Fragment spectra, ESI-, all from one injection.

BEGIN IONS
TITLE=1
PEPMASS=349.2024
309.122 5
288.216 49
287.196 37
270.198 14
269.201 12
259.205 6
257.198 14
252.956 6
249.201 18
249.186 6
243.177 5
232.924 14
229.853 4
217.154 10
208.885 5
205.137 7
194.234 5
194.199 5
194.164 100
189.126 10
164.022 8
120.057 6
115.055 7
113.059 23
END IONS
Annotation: Ion formula probably C20H29O5-. Some main peaks are unassigned, so the spectrum may be mixed. Retention time: 0.8 min. Energy setting: 20.

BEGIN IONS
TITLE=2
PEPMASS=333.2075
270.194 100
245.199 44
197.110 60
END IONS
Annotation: Ion formula probably C20H29O4-. Some main peaks are unassigned, so the spectrum may be mixed. Retention time: 0.9 min. Energy setting: 20.

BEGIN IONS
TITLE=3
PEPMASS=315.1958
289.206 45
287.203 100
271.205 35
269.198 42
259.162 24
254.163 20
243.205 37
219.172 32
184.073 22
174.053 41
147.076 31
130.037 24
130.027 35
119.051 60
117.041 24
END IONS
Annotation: Peaks explained: 287.203 C19H27O2-, 271.205 C19H27O-, 119.051 C8H7O-. Ion formula probably C20H27O3-. Some main peaks are unassigned, so the spectrum may be mixed. Retention time: 0.9 min. Energy setting: 20.

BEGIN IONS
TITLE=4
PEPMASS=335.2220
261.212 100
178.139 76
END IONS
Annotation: Ion formula probably C20H31O4-. This scan alone may not settle the call. Some main peaks are unassigned, so the spectrum may be mixed. Retention time: 1.0 min. Energy setting: 20.

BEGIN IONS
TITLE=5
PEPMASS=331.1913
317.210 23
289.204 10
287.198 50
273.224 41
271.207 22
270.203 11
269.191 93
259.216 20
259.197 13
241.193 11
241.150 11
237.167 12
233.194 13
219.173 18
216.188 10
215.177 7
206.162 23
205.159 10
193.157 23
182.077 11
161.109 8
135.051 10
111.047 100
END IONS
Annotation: Ion formula probably C20H27O4-. Some main peaks are unassigned, so the spectrum may be mixed. Retention time: 1.0 min. Energy setting: 20.

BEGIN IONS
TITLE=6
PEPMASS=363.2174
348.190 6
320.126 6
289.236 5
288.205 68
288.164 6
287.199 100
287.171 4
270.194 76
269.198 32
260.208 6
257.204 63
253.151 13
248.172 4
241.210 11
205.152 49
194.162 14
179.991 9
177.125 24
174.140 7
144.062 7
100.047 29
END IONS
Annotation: Ion formula probably C21H31O5-. Some main peaks are unassigned, so the spectrum may be mixed. Retention time: 1.1 min. Energy setting: 20.

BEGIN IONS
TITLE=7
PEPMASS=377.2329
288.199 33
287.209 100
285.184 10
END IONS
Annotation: Ion formula C22H33O5-; adduct and structure open. This scan alone may not settle the call. Some main peaks are unassigned, so the spectrum may be mixed. Retention time: 1.3 min. Energy setting: 20.

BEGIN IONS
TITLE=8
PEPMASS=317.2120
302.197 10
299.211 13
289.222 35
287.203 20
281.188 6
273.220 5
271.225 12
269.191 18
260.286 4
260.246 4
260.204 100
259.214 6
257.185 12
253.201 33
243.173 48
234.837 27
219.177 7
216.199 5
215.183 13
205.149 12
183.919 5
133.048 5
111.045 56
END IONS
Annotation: Ion formula probably C20H29O3-. Some main peaks are unassigned, so the spectrum may be mixed. Retention time: 1.3 min. Energy setting: 20.

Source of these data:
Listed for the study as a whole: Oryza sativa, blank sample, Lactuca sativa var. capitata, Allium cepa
Instrument: Waters Xevo G2 Q-Tof
This injection: tissue: spike inflorescence; organism: Zingiber mioga
Data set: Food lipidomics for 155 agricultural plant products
